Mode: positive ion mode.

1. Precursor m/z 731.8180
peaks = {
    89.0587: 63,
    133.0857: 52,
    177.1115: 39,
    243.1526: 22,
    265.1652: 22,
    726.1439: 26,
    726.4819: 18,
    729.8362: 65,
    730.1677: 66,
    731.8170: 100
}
Fragments with one fitting formula: 89.0587 C4H9O2+. RT 392 s.

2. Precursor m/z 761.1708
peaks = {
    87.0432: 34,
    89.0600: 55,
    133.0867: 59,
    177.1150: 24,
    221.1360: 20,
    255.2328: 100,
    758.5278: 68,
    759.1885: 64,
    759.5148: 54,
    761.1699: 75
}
Fragments with one fitting formula: 89.0600 C4H9O2+, 87.0432 C4H7O2+. RT 390 s.

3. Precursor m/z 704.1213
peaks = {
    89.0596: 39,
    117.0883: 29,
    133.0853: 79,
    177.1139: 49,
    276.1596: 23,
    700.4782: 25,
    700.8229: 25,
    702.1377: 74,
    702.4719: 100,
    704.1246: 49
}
Fragments with one fitting formula: 89.0596 C4H9O2+. RT 394 s.

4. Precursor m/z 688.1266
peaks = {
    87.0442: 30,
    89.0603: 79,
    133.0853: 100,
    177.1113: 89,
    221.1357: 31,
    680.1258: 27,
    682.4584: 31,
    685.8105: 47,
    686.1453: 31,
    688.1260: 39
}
Fragments with one fitting formula: 89.0603 C4H9O2+, 87.0442 C4H7O2+. RT 394 s.

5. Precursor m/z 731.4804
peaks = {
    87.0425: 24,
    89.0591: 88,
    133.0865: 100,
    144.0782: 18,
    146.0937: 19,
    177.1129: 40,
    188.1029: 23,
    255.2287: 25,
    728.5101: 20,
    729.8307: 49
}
Fragments with one fitting formula: 89.0591 C4H9O2+. RT 393 s.

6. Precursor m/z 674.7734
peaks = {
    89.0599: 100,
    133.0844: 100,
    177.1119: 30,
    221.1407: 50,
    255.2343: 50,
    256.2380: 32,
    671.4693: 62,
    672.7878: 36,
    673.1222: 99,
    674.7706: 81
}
Fragments with one fitting formula: 89.0599 C4H9O2+. RT 395 s.

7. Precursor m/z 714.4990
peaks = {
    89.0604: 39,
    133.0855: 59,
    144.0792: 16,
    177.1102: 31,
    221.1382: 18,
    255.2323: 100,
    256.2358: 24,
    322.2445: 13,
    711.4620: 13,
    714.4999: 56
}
Fragments with one fitting formula: 89.0604 C4H9O2+. RT 393 s.

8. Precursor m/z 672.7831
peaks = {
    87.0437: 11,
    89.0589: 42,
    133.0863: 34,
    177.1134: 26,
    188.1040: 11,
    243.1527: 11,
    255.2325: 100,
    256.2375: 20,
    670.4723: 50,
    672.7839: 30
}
Fragments with one fitting formula: 89.0589 C4H9O2+, 87.0437 C4H7O2+. RT 395 s.

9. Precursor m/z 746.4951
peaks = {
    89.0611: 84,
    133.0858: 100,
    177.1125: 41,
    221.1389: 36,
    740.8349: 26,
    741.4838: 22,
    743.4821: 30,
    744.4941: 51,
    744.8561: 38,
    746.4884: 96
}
Unknown. RT 391 s.

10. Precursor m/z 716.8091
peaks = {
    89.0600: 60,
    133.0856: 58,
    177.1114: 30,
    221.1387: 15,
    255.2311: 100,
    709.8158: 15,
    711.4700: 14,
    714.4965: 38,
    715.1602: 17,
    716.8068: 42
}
Fragments with one fitting formula: 89.0600 C4H9O2+. RT 392 s.

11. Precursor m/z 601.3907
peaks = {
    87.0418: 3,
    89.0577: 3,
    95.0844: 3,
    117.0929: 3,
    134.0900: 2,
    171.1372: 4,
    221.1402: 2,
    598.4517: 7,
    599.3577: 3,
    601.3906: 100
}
Ion formula C30H58NaO10+; adduct and structure open. Another ion of the same compound would help confirm this. RT 392 s.

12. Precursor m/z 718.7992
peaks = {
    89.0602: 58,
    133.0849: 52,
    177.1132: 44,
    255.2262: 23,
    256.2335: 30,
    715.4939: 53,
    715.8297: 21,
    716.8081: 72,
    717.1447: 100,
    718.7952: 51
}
Fragments with one fitting formula: 89.0602 C4H9O2+. RT 392 s.

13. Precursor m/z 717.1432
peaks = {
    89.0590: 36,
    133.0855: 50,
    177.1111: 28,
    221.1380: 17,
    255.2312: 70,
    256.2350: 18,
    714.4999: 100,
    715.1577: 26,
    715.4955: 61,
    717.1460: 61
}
Fragments with one fitting formula: 89.0590 C4H9O2+. RT 393 s.

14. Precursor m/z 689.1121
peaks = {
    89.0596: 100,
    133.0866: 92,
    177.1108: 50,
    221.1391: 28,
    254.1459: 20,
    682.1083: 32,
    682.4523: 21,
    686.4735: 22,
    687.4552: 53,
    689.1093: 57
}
Fragments with one fitting formula: 89.0596 C4H9O2+. RT 394 s.

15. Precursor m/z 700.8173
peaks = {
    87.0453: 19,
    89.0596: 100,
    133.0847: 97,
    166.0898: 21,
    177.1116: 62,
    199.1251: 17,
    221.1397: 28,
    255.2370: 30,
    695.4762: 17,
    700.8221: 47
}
Fragments with one fitting formula: 89.0596 C4H9O2+. RT 393 s.

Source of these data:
Source: Homo sapiens
MS platform: maXis
Study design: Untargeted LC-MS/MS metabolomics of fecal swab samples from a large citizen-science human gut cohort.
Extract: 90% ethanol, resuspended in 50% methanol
Clinical group: unhealthy (not otherwise specified)
Material: feces
Data set: AmericanGut3K dataset
